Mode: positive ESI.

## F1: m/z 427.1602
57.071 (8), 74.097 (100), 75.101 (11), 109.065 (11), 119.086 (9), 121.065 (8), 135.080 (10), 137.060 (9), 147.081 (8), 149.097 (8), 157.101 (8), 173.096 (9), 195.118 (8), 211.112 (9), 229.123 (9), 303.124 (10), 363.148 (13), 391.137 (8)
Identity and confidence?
Best ion formula, uncertain: C20H27O10+. This ion alone may not settle the call. Some main peaks are unassigned, so the spectrum may be mixed. It comes off at 4.2 min.

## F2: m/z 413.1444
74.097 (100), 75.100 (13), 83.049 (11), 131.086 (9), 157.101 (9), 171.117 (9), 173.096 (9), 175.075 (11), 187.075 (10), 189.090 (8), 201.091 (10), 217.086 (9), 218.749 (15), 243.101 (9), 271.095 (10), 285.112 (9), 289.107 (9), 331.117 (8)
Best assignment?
C19H25O10+; most likely C19H24O10 as [M+H]+. No structure assigned. Some main peaks are unassigned, so the spectrum may be mixed. It comes off at 4.2 min.

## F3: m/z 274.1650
69.071 (15, C5H9+), 96.081 (39, C6H10N+ (loss of C7H14O5)), 97.065 (5, C6H9O+ (loss of C7H15NO4)), 101.060 (2), 111.044 (4), 114.092 (100, C6H12NO+ (loss of C7H12O4)), 129.091 (18, C7H13O2+ (loss of C6H11NO3)), 146.118 (7, C7H16NO2+ (loss of C6H8O3)), 178.123 (8, C11H16NO+ (loss of C2H8O4)), 180.138 (4), 206.118 (22, C12H16NO2+ (loss of CH8O3)), 224.128 (28, C12H18NO3+ (loss of CH6O2)), 228.160 (26, C12H22NO3+ (loss of CH2O2)), 256.154 (10, C13H22NO4+ (loss of H2O))
What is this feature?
Tentatively 6-[(6-methoxy-6-oxohexyl)amino]-6-oxohexanoic acid, COC(=O)CCCCCNC(=O)CCCCC(=O)O or a related isomer (C13H23NO5, [M+H]+). Likely class: Fatty Acyls. It comes off at 4.2 min.
Chance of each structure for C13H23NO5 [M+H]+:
- 6-[(6-methoxy-6-oxohexyl)amino]-6-oxohexanoic acid, COC(=O)CCCCCNC(=O)CCCCC(=O)O 0.34
- O=C(O)CCCCCNC(=O)CCCCCC(=O)O (in silico) 0.04
- other 0.62

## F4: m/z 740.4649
73.065 (2), 87.045 (16, C4H7O2+), 89.060 (100, C4H9O2+ from *CCOCCO), 107.071 (2), 131.071 (4), 133.086 (41, C6H13O3+ from *CCOCCOCCO), 177.113 (6, C8H17O4+ from *CCOCCOCCOCCO)
Best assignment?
[M+NH4]+ of C32H66O17, probably HO-PEG16-OH, OCCOCCOCCOCCOCCOCCOCCOCCOCCOCCOCCOCCOCCOCCOCCOCCO. Likely class: Organooxygen compounds. It comes off at 4.3 min.
Chance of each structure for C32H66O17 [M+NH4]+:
- HO-PEG16-OH, OCCOCCOCCOCCOCCOCCOCCOCCOCCOCCOCCOCCOCCOCCOCCOCCO 0.84
- other 0.16

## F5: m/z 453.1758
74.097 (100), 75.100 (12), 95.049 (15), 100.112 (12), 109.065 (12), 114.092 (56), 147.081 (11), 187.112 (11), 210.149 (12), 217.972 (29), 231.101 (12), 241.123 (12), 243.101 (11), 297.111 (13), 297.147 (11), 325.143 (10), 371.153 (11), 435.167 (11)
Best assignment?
Best ion formula, uncertain: C22H29O10+. This ion alone may not settle the call. Some main peaks are unassigned, so the spectrum may be mixed. It comes off at 4.2 min.

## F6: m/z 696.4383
73.065 (2), 87.045 (16, C4H7O2+), 89.060 (100, C4H9O2+ from *CCOCCO), 131.070 (3), 133.086 (44, C6H13O3+ from *CCOCCOCCO), 177.112 (8, C8H17O4+ from *CCOCCOCCOCCO)
What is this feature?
[M+NH4]+ of C30H62O16, probably HO-PEG15-OH, OCCOCCOCCOCCOCCOCCOCCOCCOCCOCCOCCOCCOCCOCCOCCO. Likely class: Organooxygen compounds. It comes off at 4.2 min.
Chance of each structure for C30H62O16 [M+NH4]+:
- HO-PEG15-OH, OCCOCCOCCOCCOCCOCCOCCOCCOCCOCCOCCOCCOCCOCCOCCO 0.89
- other 0.11

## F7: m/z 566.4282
62.935 (5), 69.071 (6, C5H9+), 74.097 (14, C4H12N+), 96.081 (27, C6H10N+), 113.108 (13, C6H13N2+), 114.092 (98, C6H12NO+), 209.165 (70, C12H21N2O+), 226.191 (22, C12H24N3O+), 227.175 (11, C12H23N2O2+), 228.160 (28, C12H22NO3+), 321.264 (5, C17H37O5+), 322.249 (39), 339.276 (14, C18H35N4O2+), 341.242 (8), 435.333 (27, C24H43N4O3+ (loss of C6H13NO2)), 453.343 (10), 548.418 (66, C30H54N5O4+ (loss of H2O)), 566.428 (100, C30H56N5O5+ precursor)
Best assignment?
Tentatively O=C1CCCCCNC(=O)CCCCCNC(=O)CCCCCNC(=O)CCCCCNC(=O)CCCCCN1 (C30H55N5O5, [M+H]+). It comes off at 4.3 min.
Chance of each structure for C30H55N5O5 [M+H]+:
- O=C1CCCCCNC(=O)CCCCCNC(=O)CCCCCNC(=O)CCCCCNC(=O)CCCCCN1 0.58
- other 0.42

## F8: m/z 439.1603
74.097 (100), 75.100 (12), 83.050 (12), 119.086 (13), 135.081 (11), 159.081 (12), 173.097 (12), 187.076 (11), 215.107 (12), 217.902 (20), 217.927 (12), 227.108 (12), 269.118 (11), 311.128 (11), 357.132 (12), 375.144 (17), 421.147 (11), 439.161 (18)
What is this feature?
Best ion formula, uncertain: C21H27O10+. It comes off at 4.2 min.

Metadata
Source given for the study: environmental samples
Mass spectrometer: Q Exactive HF
Preparation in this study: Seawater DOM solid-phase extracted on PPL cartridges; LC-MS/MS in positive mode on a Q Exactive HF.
Extract: PPL solid-phase extraction
Material: seawater dissolved organic matter
Method: LC-MS/MS positive mode, Q Exactive HF
Setting: incubation experiment E3
Title: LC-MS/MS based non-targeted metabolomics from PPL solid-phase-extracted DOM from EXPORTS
